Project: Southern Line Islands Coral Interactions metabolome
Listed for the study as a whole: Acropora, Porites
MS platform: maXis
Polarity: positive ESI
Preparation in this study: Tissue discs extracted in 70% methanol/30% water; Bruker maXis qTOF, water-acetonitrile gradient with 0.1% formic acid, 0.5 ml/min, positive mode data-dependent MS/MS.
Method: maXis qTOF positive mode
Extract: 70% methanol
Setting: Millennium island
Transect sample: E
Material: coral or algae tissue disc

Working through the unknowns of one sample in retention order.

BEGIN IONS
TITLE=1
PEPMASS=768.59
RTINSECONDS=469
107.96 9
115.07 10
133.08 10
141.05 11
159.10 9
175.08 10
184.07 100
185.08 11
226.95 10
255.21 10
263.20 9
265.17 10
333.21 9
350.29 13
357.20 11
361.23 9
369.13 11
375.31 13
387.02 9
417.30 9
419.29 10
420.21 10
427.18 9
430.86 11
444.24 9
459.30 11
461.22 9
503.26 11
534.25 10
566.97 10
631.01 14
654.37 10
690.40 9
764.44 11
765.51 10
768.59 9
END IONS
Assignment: Ion formula probably C44H83NO7P+. Confidence 0.58.

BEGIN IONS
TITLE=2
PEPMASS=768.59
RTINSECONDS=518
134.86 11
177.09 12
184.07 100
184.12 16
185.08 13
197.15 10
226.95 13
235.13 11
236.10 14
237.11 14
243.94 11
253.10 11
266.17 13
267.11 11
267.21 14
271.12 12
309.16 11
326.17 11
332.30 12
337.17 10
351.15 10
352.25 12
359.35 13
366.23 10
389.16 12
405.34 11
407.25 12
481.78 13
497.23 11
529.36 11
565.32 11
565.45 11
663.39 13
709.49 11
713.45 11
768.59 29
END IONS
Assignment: Ion formula probably C44H83NO7P+. Confidence 0.56.

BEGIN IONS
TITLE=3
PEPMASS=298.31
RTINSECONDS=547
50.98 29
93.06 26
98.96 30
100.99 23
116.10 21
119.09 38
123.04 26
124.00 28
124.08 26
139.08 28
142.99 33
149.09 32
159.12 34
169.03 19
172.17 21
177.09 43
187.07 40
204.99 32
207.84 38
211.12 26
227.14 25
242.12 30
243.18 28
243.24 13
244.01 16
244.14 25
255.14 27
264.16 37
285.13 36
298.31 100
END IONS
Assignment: Ion formula probably C19H40NO+.

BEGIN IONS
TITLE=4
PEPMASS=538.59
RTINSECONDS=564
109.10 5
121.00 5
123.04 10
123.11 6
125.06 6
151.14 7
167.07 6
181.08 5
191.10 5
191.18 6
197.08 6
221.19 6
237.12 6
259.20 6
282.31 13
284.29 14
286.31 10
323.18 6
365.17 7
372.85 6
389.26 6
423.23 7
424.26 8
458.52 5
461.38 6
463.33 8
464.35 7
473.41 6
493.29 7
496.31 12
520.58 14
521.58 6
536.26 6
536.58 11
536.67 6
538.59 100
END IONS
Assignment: Ion formula probably C36H76NO+.

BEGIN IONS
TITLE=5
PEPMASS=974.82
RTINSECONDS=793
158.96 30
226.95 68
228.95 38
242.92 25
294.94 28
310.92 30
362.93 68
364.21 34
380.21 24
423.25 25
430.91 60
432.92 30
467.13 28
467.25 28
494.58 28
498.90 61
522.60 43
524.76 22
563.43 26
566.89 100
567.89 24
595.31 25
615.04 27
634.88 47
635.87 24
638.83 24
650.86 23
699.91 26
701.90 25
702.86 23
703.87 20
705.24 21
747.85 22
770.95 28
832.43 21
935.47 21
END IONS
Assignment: Ion formula probably C63H108NO6+.
